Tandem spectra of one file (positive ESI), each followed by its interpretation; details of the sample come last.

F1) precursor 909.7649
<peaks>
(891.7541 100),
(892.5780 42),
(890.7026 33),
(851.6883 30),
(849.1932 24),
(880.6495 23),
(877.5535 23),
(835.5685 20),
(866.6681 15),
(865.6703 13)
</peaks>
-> Ion formula probably C57H101N2O6+. This ion alone may not settle the call. It comes off at 26.2 min.

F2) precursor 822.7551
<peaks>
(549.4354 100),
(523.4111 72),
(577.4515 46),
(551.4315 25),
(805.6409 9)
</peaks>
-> Ion formula probably C51H100NO6+. This scan alone may not settle the call. Some main peaks are unassigned, so the spectrum may be mixed. It comes off at 27.5 min.

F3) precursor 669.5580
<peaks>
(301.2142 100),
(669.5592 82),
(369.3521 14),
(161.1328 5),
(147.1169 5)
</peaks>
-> A weak lead: CE 18:3, C45H74O2, [M+Na]+. It comes off at 27.8 min.
Annotated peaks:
  147.1169 = C11H15+
  161.1328 = C12H17+
  301.2142 = C18H30NaO2+
  369.3521 = C27H45+
  669.5592 = precursor

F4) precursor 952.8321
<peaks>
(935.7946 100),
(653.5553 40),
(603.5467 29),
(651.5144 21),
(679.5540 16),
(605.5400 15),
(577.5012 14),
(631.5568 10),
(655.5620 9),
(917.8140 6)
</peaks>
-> Ion formula C61H110NO6+; adduct and structure open. It comes off at 27.8 min.

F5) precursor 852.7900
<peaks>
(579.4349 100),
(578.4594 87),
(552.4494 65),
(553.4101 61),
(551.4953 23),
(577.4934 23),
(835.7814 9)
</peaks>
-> Ion formula probably C53H104NO6+. What was isolated is the M+2 isotope of that ion. It comes off at 28.0 min.

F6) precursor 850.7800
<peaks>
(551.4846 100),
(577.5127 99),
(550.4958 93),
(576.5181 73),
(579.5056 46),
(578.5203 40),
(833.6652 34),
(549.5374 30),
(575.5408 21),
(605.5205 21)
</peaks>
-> Ion formula probably C53H102NO6+. What was isolated is the M+2 isotope of that ion. It comes off at 27.5 min.

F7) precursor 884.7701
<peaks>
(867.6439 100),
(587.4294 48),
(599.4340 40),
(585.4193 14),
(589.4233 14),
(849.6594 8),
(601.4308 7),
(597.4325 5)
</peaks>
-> Ion formula probably C56H102NO6+. Some main peaks are unassigned, so the spectrum may be mixed. It comes off at 26.9 min.

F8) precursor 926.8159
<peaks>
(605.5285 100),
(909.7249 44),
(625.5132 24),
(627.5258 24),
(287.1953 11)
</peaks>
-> Ion formula C59H108NO6+; adduct and structure open. This scan alone may not settle the call. Some main peaks are unassigned, so the spectrum may be mixed. It comes off at 28.0 min.

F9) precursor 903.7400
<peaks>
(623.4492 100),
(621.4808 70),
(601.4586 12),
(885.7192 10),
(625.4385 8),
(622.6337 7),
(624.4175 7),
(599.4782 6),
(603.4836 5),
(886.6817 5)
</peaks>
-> Ion formula C57H100NaO6+; adduct and structure open. This scan alone may not settle the call. It comes off at 27.2 min.

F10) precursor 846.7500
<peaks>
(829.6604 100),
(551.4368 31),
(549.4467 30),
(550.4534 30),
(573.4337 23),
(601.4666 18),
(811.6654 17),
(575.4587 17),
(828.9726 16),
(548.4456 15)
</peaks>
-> Ion formula probably C53H100NO6+. This scan alone may not settle the call. Some main peaks are unassigned, so the spectrum may be mixed. It comes off at 26.7 min.

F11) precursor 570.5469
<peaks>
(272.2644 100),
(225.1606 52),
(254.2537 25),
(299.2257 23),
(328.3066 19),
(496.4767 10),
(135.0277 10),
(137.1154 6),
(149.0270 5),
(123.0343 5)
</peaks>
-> Ion formula probably C35H72NO4+. This scan alone may not settle the call. Some main peaks are unassigned, so the spectrum may be mixed. It comes off at 27.5 min.

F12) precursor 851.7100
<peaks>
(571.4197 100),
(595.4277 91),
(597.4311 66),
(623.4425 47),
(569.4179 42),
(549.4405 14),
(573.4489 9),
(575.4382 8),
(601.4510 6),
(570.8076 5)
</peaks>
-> Ion formula C53H96NaO6+; adduct and structure open. This scan alone may not settle the call. It comes off at 27.1 min.

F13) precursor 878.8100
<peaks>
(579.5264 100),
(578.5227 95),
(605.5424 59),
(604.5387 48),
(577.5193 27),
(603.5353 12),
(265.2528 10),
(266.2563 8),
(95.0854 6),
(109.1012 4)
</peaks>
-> Ion formula probably C55H106NO6+. What was isolated is the M+2 isotope of that ion. It comes off at 27.9 min.

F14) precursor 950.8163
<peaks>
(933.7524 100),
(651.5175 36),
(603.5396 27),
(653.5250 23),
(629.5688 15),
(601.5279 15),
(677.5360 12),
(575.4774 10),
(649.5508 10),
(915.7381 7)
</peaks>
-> Ion formula C61H108NO6+; adduct and structure open. Some main peaks are unassigned, so the spectrum may be mixed. It comes off at 27.4 min.

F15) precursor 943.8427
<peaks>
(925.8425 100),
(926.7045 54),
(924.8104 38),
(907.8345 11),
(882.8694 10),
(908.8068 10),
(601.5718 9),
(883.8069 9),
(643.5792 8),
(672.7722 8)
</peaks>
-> Ion formula probably C59H111N2O6+. This ion alone may not settle the call. It comes off at 28.0 min.

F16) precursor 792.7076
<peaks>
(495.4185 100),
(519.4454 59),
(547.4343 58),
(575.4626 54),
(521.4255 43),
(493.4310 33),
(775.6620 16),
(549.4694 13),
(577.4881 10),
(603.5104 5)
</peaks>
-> Ion formula probably C49H94NO6+. Some main peaks are unassigned, so the spectrum may be mixed. It comes off at 26.5 min.

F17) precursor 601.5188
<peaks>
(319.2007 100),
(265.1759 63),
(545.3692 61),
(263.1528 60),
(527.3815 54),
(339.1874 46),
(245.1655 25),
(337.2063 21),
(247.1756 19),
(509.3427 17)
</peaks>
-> Ion formula probably C39H69O4+. This scan alone may not settle the call. Some main peaks are unassigned, so the spectrum may be mixed. It comes off at 27.6 min.

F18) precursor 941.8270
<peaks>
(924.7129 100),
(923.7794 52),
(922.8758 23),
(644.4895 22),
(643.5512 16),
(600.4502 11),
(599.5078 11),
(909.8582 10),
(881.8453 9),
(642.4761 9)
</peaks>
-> Ion formula C59H109N2O6+; adduct and structure open. This ion alone may not settle the call. It comes off at 27.8 min.

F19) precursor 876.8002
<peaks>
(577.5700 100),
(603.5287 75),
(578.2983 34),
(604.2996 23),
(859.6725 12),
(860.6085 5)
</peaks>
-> Ion formula probably C55H106NO6+. Some main peaks are unassigned, so the spectrum may be mixed. It comes off at 27.9 min.

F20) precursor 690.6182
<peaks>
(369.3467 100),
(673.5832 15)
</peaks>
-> Ion formula probably C47H80NO2+. Some main peaks are unassigned, so the spectrum may be mixed. It comes off at 27.9 min.

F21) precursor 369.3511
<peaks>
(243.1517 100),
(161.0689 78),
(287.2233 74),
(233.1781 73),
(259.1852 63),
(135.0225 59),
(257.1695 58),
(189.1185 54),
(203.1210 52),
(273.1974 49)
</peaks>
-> Ion formula C27H45+; adduct and structure open. This scan alone may not settle the call. Some main peaks are unassigned, so the spectrum may be mixed. It comes off at 27.7 min.

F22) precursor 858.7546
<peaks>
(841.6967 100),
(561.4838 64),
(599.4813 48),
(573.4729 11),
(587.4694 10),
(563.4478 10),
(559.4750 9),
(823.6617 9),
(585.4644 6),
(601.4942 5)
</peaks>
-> Ion formula C54H100NO6+; adduct and structure open. Some main peaks are unassigned, so the spectrum may be mixed. It comes off at 26.9 min.

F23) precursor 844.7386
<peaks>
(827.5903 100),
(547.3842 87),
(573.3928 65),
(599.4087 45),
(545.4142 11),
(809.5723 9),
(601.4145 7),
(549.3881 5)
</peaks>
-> Ion formula probably C53H98NO6+. Some main peaks are unassigned, so the spectrum may be mixed. It comes off at 26.5 min.

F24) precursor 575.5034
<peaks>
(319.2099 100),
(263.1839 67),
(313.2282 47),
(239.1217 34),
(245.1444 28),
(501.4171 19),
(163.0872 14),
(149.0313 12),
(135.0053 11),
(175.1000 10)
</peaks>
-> Ion formula C37H67O4+; adduct and structure open. This scan alone may not settle the call. Some main peaks are unassigned, so the spectrum may be mixed. It comes off at 27.6 min.

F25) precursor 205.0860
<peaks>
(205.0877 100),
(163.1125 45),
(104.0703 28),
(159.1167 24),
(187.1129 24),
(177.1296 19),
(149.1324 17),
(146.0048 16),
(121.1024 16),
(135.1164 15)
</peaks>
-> Ion formula C12H13O3+; adduct and structure open. This scan alone may not settle the call. It comes off at 26.0 min.

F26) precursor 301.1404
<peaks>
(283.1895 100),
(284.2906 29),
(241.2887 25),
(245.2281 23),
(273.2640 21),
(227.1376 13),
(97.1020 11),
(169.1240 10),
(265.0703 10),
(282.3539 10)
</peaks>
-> Ion formula probably C16H22NaO4+. This scan alone may not settle the call. Some main peaks are unassigned, so the spectrum may be mixed. It comes off at 26.2 min.

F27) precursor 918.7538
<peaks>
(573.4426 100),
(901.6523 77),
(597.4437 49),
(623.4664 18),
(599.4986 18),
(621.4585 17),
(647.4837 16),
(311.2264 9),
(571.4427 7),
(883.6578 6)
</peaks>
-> Ion formula probably C59H100NO6+. It comes off at 26.3 min.

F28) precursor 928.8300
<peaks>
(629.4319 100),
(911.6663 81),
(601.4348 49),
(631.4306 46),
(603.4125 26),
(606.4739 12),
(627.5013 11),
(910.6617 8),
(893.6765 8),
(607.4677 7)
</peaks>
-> Ion formula C59H110NO6+; adduct and structure open. This scan alone may not settle the call. Some main peaks are unassigned, so the spectrum may be mixed. It comes off at 28.0 min.

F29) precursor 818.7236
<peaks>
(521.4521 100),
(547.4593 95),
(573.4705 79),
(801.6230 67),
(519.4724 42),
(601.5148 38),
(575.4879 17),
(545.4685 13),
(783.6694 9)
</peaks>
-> Ion formula C51H96NO6+; adduct and structure open. It comes off at 26.4 min.

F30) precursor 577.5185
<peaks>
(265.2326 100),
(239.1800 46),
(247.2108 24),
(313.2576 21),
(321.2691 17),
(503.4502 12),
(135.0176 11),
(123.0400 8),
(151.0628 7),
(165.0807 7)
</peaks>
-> Ion formula C37H69O4+; adduct and structure open. This scan alone may not settle the call. Some main peaks are unassigned, so the spectrum may be mixed. It comes off at 27.9 min.

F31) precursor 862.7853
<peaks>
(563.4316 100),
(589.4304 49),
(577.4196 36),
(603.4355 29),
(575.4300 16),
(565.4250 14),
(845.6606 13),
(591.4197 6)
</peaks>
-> Ion formula probably C54H104NO6+. This scan alone may not settle the call. Some main peaks are unassigned, so the spectrum may be mixed. It comes off at 27.7 min.

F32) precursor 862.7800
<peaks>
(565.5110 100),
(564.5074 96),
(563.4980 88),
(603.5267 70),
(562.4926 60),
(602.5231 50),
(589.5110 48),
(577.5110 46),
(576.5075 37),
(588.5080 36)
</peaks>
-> Ion formula probably C54H102NO6+. What was isolated is the M+2 isotope of that ion. It comes off at 27.3 min.

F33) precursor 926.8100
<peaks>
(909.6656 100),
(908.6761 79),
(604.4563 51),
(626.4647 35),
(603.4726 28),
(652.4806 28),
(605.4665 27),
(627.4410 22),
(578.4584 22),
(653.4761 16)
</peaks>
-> Ion formula C59H106NO6+; adduct and structure open. What was isolated is the M+2 isotope of that ion. It comes off at 27.4 min.

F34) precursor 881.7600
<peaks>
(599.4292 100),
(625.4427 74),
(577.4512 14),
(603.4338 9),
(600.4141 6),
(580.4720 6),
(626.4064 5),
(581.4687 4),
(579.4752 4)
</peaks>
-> Likely formula C55H102O6 ([M+Na]+, ion C55H102NaO6+). This scan alone may not settle the call. It comes off at 27.9 min.
Annotated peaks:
  579.4752 = C37H64NaO3+
  599.4292 = C35H60NaO6+

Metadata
Organism: Homo sapiens
Acquired on: LTQ Velos ETD
Preparation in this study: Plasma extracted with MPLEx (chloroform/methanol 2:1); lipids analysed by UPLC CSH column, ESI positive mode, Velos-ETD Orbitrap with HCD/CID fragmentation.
Method: LC-MS/MS lipidomics, positive mode
Material: blood plasma
Clinical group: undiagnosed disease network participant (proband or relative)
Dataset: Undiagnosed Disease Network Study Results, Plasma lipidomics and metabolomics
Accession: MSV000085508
